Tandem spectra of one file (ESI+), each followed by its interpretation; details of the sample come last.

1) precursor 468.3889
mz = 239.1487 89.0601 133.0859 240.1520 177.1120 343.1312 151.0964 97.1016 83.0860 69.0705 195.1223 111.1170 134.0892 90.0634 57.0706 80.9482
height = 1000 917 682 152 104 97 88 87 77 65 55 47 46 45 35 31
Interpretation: Tentatively Hexaethylene glycol monododecyl ether, CCCCCCCCCCCCOCCOCCOCCOCCOCCOCCO or a related isomer (C24H50O7, [M+NH4]+). It comes off at 4.9 min.
Assigned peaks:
- 69.0705 C5H9+
- 83.0860 C6H11+
- 97.1016 C7H13+
- 111.1170 C8H15+
- 151.0964 C6H15O4+
- 195.1223 C8H19O5+
- 239.1487 C10H23O6+
Ranked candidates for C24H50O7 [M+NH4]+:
- 8% OCCCCCCCCCCCCCCOCCOCCOCCOCCOCCO (in silico)
- 6% CCCCCCCCCCCCC(O)COCCOCCOCCOCCOCCO
- 4% Hexaethylene glycol monododecyl ether, CCCCCCCCCCCCOCCOCCOCCOCCOCCOCCO
- 82% none of these

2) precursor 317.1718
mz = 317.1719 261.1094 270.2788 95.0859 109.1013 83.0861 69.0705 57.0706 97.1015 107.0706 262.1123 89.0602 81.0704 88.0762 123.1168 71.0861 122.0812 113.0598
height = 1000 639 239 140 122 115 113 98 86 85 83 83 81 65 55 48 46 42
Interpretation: C17H26NaO4+; most likely C17H26O4 as [M+Na]+. No structure assigned. It comes off at 5.0 min.
Assigned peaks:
- 57.0706 C4H9+
- 69.0705 C5H9+
- 71.0861 C5H11+
- 81.0704 C6H9+
- 83.0861 C6H11+
- 95.0859 C7H11+
- 97.1015 C7H13+
- 107.0706 C4H11O3+
- 109.1013 C8H13+
- 113.0598 C6H9O2+
- 123.1168 C9H15+ (C8H11NaO4 lost)
- 261.1094 C13H18NaO4+ (C4H8 lost)
- 317.1719 precursor

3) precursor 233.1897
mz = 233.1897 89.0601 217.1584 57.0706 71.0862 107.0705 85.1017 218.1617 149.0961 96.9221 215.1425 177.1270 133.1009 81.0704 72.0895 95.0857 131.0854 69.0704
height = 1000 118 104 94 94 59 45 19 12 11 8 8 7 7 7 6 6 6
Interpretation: Ion formula C16H25O+; adduct and structure open. It comes off at 5.0 min.
Assigned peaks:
- 57.0706 C4H9+ (C12H16O lost)
- 69.0704 C5H9+ (C11H16O lost)
- 71.0862 C5H11+ (C11H14O lost)
- 81.0704 C6H9+ (C10H16O lost)
- 85.1017 C6H13+ (C10H12O lost)
- 95.0857 C7H11+ (C9H14O lost)
- 131.0854 C10H11+ (C6H14O lost)
- 133.1009 C10H13+ (C6H12O lost)
- 149.0961 C10H13O+ (C6H12 lost)
- 177.1270 C12H17O+ (C4H8 lost)
- 217.1584 C15H21O+ (CH4 lost)
- 233.1897 precursor

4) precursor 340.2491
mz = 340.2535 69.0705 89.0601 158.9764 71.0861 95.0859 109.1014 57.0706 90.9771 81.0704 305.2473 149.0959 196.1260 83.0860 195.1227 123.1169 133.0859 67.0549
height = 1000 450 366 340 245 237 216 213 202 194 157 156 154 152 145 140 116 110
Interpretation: Small ions: 149.0959 C10H13O+, 133.0859 C6H13O3+, 123.1169 C9H15+, 109.1014 C8H13+, 95.0859 C7H11+, 89.0601 C4H9O2+, 83.0860 C6H11+, 81.0704 C6H9+, 71.0861 C5H11+, 69.0705 C5H9+. Often a marker: 133.0859 (polyethylene glycol unit), 89.0601 (polyethylene glycol unit); isomers are possible. It comes off at 5.0 min.

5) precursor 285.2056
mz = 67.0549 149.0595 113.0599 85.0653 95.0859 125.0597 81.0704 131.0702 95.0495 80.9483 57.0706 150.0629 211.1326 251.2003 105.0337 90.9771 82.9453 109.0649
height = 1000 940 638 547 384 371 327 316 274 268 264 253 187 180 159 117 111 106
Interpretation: C16H29O4+; most likely C16H28O4 as [M+H]+. No structure assigned. It comes off at 5.0 min.
Assigned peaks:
- 57.0706 C4H9+
- 67.0549 C5H7+
- 81.0704 C6H9+
- 85.0653 C5H9O+
- 95.0495 C6H7O+ (C10H22O3 lost)
- 95.0859 C7H11+ (C9H18O4 lost)
- 105.0337 C7H5O+ (C9H24O3 lost)
- 109.0649 C7H9O+ (C9H20O3 lost)
- 113.0599 C6H9O2+ (C10H20O2 lost)
- 125.0597 C7H9O2+ (C9H20O2 lost)
- 131.0702 C6H11O3+ (C10H18O lost)
- 149.0595 C9H9O2+ (C7H20O2 lost)
- 211.1326 C12H19O3+ (C4H10O lost)

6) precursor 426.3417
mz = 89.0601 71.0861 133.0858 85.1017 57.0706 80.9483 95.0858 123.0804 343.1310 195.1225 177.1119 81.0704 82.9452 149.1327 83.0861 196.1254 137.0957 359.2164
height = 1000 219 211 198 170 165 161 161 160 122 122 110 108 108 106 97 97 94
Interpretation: Tentatively CCCCCCCCCOCCOCCOCCOCCOCCOCCO or a related isomer (C21H44O7, [M+NH4]+). A better scan would help confirm this. It comes off at 5.0 min.
Assigned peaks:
- 57.0706 C4H9+
- 71.0861 C5H11+
- 81.0704 C6H9+
- 83.0861 C6H11+
- 85.1017 C6H13+
- 89.0601 C4H9O2+
- 95.0858 C7H11+
- 123.0804 C8H11O+
- 133.0858 C6H13O3+
- 137.0957 C9H13O+
- 149.1327 C11H17+
- 177.1119 C8H17O4+
- 195.1225 C8H19O5+
Ranked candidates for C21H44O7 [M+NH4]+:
- 33% CCCCCCCCCOCCOCCOCCOCCOCCOCCO
- 3% CC(C)CCCCCCOCCOCCOCCOCCOCCOCCO (in silico)
- 64% none of these

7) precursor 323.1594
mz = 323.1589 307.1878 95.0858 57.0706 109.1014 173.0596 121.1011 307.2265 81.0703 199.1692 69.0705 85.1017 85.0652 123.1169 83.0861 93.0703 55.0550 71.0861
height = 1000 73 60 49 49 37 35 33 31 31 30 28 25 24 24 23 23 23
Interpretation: Tentative composition C16H23N2O5+. This spectrum alone may not be enough to confirm it. It comes off at 5.1 min.
Assigned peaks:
- 55.0550 C4H7+
- 57.0706 C4H9+
- 69.0705 C5H9+
- 71.0861 C5H11+
- 81.0703 C6H9+
- 83.0861 C6H11+
- 85.0652 C5H9O+
- 85.1017 C6H13+
- 93.0703 C7H9+
- 95.0858 C7H11+
- 109.1014 C8H13+
- 121.1011 C9H13+
- 123.1169 C9H15+
- 173.0596 C11H9O2+ (C5H14N2O3 lost)
- 323.1589 precursor

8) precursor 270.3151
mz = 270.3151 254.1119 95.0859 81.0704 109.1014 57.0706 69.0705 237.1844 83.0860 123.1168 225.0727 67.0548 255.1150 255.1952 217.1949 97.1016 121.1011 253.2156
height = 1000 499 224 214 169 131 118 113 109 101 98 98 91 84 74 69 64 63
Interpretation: Tentative composition C18H40N+. It comes off at 5.1 min.

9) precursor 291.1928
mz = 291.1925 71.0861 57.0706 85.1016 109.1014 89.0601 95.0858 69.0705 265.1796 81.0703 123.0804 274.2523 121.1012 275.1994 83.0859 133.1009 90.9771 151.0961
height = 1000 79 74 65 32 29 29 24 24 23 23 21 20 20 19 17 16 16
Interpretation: Tentative composition C16H28NaO3+. It comes off at 5.1 min.
Assigned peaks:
- 57.0706 C4H9+
- 69.0705 C5H9+
- 71.0861 C5H11+
- 81.0703 C6H9+
- 83.0859 C6H11+
- 85.1016 C6H13+
- 95.0858 C7H11+ (C9H17NaO3 lost)
- 109.1014 C8H13+ (C8H15NaO3 lost)
- 121.1012 C9H13+ (C7H15NaO3 lost)
- 123.0804 C8H11O+ (C8H17NaO2 lost)
- 133.1009 C10H13+ (C6H15NaO3 lost)
- 291.1925 precursor

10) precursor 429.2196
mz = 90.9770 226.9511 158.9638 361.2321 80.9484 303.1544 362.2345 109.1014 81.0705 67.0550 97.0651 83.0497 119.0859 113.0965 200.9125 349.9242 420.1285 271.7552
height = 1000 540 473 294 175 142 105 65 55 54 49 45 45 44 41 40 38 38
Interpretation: Small ions: 109.1014 C8H13+, 81.0705 C6H9+. It comes off at 5.1 min.

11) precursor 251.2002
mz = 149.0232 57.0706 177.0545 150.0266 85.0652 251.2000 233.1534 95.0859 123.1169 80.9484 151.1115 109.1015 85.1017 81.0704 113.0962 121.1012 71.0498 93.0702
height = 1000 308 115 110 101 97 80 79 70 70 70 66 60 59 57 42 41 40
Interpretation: Tentative composition C16H27O2+. Much of the strong signal is not assigned to this ion. It comes off at 5.1 min.

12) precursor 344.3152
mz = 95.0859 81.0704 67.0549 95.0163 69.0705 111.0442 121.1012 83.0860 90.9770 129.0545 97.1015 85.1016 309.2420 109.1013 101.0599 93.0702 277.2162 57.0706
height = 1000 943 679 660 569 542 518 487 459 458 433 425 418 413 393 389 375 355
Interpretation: Tentative composition C20H42NO3+. It comes off at 5.1 min.
Assigned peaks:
- 57.0706 C4H9+
- 67.0549 C5H7+
- 69.0705 C5H9+
- 81.0704 C6H9+
- 83.0860 C6H11+
- 85.1016 C6H13+
- 93.0702 C7H9+
- 95.0859 C7H11+
- 97.1015 C7H13+
- 101.0599 C5H9O2+
- 109.1013 C8H13+
- 111.0442 C6H7O2+
- 121.1012 C9H13+
- 129.0545 C6H9O3+

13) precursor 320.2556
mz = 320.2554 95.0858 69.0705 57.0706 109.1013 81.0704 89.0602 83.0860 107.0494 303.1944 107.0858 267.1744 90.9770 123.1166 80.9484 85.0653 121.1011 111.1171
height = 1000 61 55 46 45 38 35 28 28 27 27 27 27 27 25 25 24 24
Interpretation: Small ions: 123.1166 C9H15+, 111.1171 C8H15+, 109.1013 C8H13+, 107.0858 C8H11+, 107.0494 C7H7O+, 95.0858 C7H11+, 89.0602 C4H9O2+, 85.0653 C5H9O+, 83.0860 C6H11+, 81.0704 C6H9+, 69.0705 C5H9+. Often a marker: 89.0602 (polyethylene glycol unit); isomers are possible. It comes off at 5.1 min.

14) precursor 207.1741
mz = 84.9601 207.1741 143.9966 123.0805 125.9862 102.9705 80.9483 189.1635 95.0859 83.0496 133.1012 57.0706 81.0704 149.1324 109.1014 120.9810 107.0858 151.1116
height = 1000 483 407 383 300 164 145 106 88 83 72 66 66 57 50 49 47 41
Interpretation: Ion formula C14H23O+; adduct and structure open. Much of the strong signal is not assigned to this ion. It comes off at 5.1 min.

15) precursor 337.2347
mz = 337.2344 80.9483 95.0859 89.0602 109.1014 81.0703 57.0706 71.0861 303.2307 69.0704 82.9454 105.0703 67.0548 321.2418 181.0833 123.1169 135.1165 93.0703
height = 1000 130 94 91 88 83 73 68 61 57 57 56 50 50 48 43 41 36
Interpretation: C18H34NaO4+; most likely C18H34O4 as [M+Na]+. No structure assigned. Another ion of the same compound would help confirm this. It comes off at 5.2 min.
Assigned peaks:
- 57.0706 C4H9+
- 67.0548 C5H7+
- 69.0704 C5H9+
- 71.0861 C5H11+
- 81.0703 C6H9+
- 93.0703 C7H9+
- 95.0859 C7H11+
- 105.0703 C8H9+
- 109.1014 C8H13+
- 123.1169 C9H15+
- 135.1165 C10H15+
- 181.0833 C8H14NaO3+ (C10H20O lost)
- 337.2344 precursor

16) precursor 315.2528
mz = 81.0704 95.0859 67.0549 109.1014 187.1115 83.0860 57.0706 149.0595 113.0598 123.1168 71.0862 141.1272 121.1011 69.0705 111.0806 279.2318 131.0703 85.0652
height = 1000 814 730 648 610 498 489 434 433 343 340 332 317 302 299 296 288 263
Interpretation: C18H35O4+; most likely C18H34O4 as [M+H]+. No structure assigned. It comes off at 5.2 min.
Assigned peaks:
- 57.0706 C4H9+
- 67.0549 C5H7+
- 69.0705 C5H9+
- 71.0862 C5H11+
- 81.0704 C6H9+
- 83.0860 C6H11+
- 85.0652 C5H9O+
- 95.0859 C7H11+
- 109.1014 C8H13+
- 111.0806 C7H11O+
- 113.0598 C6H9O2+
- 121.1011 C9H13+ (C9H22O4 lost)
- 123.1168 C9H15+ (C9H20O4 lost)
- 131.0703 C6H11O3+ (C12H24O lost)
- 141.1272 C9H17O+ (C9H18O3 lost)
- 279.2318 C18H31O2+ (2 H2O lost)

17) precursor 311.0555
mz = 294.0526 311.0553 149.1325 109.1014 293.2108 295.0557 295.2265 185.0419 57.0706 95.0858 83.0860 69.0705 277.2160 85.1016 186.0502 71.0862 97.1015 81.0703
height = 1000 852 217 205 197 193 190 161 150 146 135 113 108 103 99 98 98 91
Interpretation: Tentative composition C12H16NaO6S+. It comes off at 5.2 min.

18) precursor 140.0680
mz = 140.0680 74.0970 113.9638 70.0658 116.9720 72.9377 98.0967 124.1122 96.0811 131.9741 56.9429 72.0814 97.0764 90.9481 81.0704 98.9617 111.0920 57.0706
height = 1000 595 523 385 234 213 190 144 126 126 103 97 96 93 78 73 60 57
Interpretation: Small ions: 72.0814 C4H10N+. It comes off at 5.2 min.

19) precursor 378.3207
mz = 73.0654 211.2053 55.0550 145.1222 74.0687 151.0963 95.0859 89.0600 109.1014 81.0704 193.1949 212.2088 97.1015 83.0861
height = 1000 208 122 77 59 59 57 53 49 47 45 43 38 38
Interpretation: C20H44NO5+; most likely C20H40O5 as [M+NH4]+. No structure assigned. It comes off at 5.2 min.
Assigned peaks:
- 55.0550 C4H7+
- 73.0654 C4H9O+
- 81.0704 C6H9+
- 95.0859 C7H11+
- 109.1014 C8H13+
- 145.1222 C8H17O2+
- 151.0963 C6H15O4+
- 193.1949 C14H25+ (C6H19NO5 lost)

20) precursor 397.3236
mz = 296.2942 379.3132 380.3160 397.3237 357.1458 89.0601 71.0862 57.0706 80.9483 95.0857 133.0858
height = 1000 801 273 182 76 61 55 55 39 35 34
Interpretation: Precursor loses H2O to 379.3132. Small ions: 89.0601 C4H9O2+. It comes off at 5.2 min.

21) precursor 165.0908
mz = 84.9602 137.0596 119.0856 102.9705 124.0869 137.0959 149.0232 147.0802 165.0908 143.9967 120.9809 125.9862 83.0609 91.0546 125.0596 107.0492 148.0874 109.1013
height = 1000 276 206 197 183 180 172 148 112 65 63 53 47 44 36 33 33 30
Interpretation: C10H13O2+; most likely C10H12O2 as [M+H]+. No structure assigned. Much of the strong signal is not assigned to this ion. It comes off at 5.2 min.

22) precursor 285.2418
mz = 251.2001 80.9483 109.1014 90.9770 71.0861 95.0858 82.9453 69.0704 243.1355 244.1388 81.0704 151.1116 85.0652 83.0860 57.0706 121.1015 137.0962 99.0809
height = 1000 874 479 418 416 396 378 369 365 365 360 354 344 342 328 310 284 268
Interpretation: A weak lead: FA 16:1;O methyl ester, C17H32O3, [M+H]+. It comes off at 5.2 min.
Assigned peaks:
- 57.0706 C4H9+
- 69.0704 C5H9+
- 71.0861 C5H11+
- 81.0704 C6H9+
- 83.0860 C6H11+
- 85.0652 C5H9O+
- 95.0858 C7H11+ (C10H22O3 lost)
- 99.0809 C6H11O+ (C11H22O2 lost)
- 109.1014 C8H13+ (C9H20O3 lost)
- 121.1015 C9H13+ (C8H20O3 lost)
- 137.0962 C9H13O+ (C8H20O2 lost)
- 151.1116 C10H15O+ (C7H18O2 lost)
- 251.2001 C16H27O2+ (CH6O lost)

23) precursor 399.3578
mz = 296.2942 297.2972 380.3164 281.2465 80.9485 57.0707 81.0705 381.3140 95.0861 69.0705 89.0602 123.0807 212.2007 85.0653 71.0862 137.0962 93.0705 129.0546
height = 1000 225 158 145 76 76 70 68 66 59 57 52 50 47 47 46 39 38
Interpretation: Ion formula C23H47N2O3+; adduct and structure open. It comes off at 5.2 min.

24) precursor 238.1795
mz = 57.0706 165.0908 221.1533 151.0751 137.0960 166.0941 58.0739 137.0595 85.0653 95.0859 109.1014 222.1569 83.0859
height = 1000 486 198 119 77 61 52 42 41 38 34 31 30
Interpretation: [M+NH4]+ of C14H20O2; best candidate, uncertain: 2,6-Di-tert-butyl-1,4-benzoquinone, CC(C)(C)C1=CC(=O)C=C(C(C)(C)C)C1=O. It comes off at 5.2 min.
Assigned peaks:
- 57.0706 C4H9+ (C10H15NO2 lost)
- 85.0653 C5H9O+ (C9H15NO lost)
- 137.0595 C8H9O2+ (C6H15N lost)
- 137.0960 C9H13O+ (C5H11NO lost)
- 151.0751 C9H11O2+ (C5H13N lost)
- 165.0908 C10H13O2+ (C4H11N lost)
- 221.1533 C14H21O2+ (NH3 lost)
Ranked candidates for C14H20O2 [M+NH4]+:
- 61% 2,6-Di-tert-butyl-1,4-benzoquinone, CC(C)(C)C1=CC(=O)C=C(C(C)(C)C)C1=O
- 12% CC(C)(C)C1=CC(=O)C(C(C)(C)C)=CC1=O
- 27% none of these

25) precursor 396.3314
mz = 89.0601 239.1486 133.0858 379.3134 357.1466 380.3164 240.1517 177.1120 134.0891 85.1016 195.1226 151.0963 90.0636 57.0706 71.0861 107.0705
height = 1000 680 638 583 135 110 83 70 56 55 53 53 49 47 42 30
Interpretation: Tentatively 2-[2-[2-[2-(2-decoxyethoxy)ethoxy]ethoxy]ethoxy]ethanol, CCCCCCCCCCOCCOCCOCCOCCOCCO or a related isomer (C20H42O6, [M+NH4]+). Likely class: Organooxygen compounds. It comes off at 5.2 min.
Assigned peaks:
- 57.0706 C4H9+
- 71.0861 C5H11+
- 85.1016 C6H13+
- 89.0601 C4H9O2+
- 133.0858 C6H13O3+
- 151.0963 C6H15O4+
- 177.1120 C8H17O4+
- 195.1226 C8H19O5+
- 239.1486 C10H23O6+ (C10H23N lost)
Ranked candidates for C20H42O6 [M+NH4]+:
- 56% 2-[2-[2-[2-(2-decoxyethoxy)ethoxy]ethoxy]ethoxy]ethanol, CCCCCCCCCCOCCOCCOCCOCCOCCO
- 6% CCCCC(C)CCCCOCCOCCOCCOCCOCCO
- 4% CCCCCC(CCC)COCCOCCOCCOCCOCCO
- 34% none of these

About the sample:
MS platform: Q Exactive
Study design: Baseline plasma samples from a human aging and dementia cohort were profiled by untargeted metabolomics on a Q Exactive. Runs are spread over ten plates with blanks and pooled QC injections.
Run type: blank
Data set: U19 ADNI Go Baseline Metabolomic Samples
Keywords: plasma
